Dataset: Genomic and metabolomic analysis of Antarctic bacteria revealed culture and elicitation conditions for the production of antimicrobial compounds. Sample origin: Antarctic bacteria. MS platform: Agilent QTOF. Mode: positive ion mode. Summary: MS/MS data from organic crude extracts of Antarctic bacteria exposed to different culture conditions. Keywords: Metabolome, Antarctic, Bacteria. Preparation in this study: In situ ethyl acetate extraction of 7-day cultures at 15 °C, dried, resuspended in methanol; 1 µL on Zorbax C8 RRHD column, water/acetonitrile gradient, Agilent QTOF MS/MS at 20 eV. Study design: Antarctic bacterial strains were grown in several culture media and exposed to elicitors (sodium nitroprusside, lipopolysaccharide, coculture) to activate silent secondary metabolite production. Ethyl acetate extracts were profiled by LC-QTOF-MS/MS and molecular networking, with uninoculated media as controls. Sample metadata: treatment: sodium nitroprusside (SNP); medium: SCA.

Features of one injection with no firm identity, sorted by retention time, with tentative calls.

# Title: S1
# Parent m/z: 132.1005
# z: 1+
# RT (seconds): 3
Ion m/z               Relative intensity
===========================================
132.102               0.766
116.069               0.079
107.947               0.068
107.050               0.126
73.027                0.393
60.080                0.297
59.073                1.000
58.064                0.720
C6H14NO2+; most likely C6H13NO2 as [M+H]+. No structure assigned.
Assigned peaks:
58.064 C3H8N+ (loss of C3H6O2)
60.080 C3H10N+ (loss of C3H4O2)
73.027 C3H5O2+ (loss of C3H9N)
116.069 C5H10NO2+ (loss of CH4)
132.102 C6H14NO2+ (precursor)
Structure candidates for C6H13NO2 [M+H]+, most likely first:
55% Beta-alanine betaine, C[N+](C)(C)CCC(=O)[O-]
45% something else

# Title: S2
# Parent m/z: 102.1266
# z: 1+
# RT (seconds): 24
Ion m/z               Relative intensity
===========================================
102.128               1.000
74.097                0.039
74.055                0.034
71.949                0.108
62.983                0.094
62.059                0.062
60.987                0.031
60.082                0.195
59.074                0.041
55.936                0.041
Best ion formula, uncertain: C6H16N+.

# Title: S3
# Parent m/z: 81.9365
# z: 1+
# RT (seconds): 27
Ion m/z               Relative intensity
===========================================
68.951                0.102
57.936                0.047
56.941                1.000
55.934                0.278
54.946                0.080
Likely inorganic or metal-containing ion.

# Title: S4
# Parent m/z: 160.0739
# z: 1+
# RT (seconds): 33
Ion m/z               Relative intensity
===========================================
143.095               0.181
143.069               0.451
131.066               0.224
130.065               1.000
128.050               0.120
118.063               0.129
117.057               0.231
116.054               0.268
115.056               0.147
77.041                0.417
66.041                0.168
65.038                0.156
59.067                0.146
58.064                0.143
Ion formula C10H10NO+; adduct and structure open. This scan alone may not settle the call. Some main peaks are unassigned, so the spectrum may be mixed.

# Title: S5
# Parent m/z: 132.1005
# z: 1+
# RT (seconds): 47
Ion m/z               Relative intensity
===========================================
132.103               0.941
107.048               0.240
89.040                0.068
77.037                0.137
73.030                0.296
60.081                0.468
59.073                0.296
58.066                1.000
C6H14NO2+; most likely C6H13NO2 as [M+H]+. No structure assigned.
Assigned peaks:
58.066 C3H8N+ (loss of C3H6O2)
60.081 C3H10N+ (loss of C3H4O2)
73.030 C3H5O2+ (loss of C3H9N)
132.103 C6H14NO2+ (precursor)
Structure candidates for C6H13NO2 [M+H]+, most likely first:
55% Beta-alanine betaine, C[N+](C)(C)CCC(=O)[O-]
45% something else

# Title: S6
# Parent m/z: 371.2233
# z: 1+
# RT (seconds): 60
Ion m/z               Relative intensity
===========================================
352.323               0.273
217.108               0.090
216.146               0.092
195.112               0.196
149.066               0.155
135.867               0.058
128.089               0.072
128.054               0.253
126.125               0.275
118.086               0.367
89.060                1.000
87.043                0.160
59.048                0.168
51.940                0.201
Ion formula C16H35O9+; adduct and structure open. This scan alone may not settle the call. Some main peaks are unassigned, so the spectrum may be mixed.

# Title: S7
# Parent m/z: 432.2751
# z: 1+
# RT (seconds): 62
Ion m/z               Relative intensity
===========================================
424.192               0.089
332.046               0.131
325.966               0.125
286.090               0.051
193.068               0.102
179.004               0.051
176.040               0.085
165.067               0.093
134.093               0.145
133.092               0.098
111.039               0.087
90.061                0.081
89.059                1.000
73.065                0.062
[M+NH4]+ of C18H38O10; best candidate, uncertain: Nonaethylene glycol, OCCOCCOCCOCCOCCOCCOCCOCCOCCO. Class: Organooxygen compounds. This scan alone may not settle the call.
Assigned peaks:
73.065 C4H9O+
89.059 C4H9O2+
Structure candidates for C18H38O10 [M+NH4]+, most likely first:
69% Nonaethylene glycol, OCCOCCOCCOCCOCCOCCOCCOCCOCCO
31% something else

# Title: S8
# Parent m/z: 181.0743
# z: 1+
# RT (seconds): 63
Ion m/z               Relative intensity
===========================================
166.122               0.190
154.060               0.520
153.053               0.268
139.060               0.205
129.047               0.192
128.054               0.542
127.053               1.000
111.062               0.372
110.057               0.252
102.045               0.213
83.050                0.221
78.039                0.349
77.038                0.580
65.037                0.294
[M+H]+ of C12H8N2; best candidate, uncertain: 1,10-Phenanthroline, c1cnc2c(c1)ccc1cccnc12. Some main peaks are unassigned, so the spectrum may be mixed.

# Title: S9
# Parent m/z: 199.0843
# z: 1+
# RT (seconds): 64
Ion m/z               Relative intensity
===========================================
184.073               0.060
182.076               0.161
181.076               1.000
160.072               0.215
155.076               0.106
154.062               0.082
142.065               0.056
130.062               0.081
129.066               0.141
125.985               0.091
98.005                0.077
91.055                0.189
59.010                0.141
C12H11N2O+; most likely C12H10N2O as [M+H]+. No structure assigned. This scan alone may not settle the call.
Assigned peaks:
91.055 C7H7+
142.065 C10H8N+ (loss of C2H3NO)
181.076 C12H9N2+ (loss of H2O)

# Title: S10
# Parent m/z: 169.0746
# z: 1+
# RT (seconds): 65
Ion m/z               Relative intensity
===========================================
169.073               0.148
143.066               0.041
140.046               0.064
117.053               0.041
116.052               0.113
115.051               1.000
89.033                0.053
Ion formula C11H9N2+; adduct and structure open. This scan alone may not settle the call. Some main peaks are unassigned, so the spectrum may be mixed.

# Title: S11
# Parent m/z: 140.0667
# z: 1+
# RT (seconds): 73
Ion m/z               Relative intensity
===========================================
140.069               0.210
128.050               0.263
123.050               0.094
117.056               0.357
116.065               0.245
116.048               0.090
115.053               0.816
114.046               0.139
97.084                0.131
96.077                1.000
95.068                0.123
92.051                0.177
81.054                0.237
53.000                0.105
Best ion formula, uncertain: C5H11NNaO2+. This scan alone may not settle the call. Some main peaks are unassigned, so the spectrum may be mixed.

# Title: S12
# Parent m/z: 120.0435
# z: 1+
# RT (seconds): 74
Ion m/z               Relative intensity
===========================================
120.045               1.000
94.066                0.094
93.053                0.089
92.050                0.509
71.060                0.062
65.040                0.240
[M+H-H2O]+ of C7H7NO2; best candidate, uncertain: 2-Aminobenzoic acid, Nc1ccccc1C(=O)O. This scan alone may not settle the call.
Assigned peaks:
92.050 C6H6N+ (loss of CO)
120.045 C7H6NO+ (precursor)
Structure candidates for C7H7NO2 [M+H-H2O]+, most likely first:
69% 2-Aminobenzoic acid, Nc1ccccc1C(=O)O
31% something else

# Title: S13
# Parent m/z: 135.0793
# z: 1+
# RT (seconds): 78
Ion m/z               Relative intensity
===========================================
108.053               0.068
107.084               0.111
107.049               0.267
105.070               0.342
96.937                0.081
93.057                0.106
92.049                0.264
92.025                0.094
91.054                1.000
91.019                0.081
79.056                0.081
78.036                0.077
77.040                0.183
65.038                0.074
C9H11O+; most likely C9H10O as [M+H]+. No structure assigned.
Assigned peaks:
65.038 C5H5+ (loss of C4H6O)
91.054 C7H7+ (loss of C2H4O)
105.070 C8H9+ (loss of CH2O)
107.049 C7H7O+ (loss of C2H4)
107.084 C8H11+ (loss of CO)
Structure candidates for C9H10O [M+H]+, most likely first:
25% Phenylacetone, CC(=O)Cc1ccccc1
8% 2,4-Dimethylbenzaldehyde, Cc1ccc(C=O)c(C)c1
8% Hydrocinnamaldehyde, O=CCCc1ccccc1
5% Propiophenone, CCC(=O)c1ccccc1
54% something else

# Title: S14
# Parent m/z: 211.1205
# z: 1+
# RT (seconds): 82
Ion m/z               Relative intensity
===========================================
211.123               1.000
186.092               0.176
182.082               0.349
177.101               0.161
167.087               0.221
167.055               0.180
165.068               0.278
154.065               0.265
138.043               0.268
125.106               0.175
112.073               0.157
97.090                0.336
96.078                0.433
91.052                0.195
Ion formula C14H15N2+; adduct and structure open. This scan alone may not settle the call. Some main peaks are unassigned, so the spectrum may be mixed.

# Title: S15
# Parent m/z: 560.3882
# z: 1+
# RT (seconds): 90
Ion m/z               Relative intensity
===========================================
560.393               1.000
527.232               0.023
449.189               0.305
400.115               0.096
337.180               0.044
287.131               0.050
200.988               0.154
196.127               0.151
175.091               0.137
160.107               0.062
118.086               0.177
Ion formula C33H54NO6+; adduct and structure open. This scan alone may not settle the call.
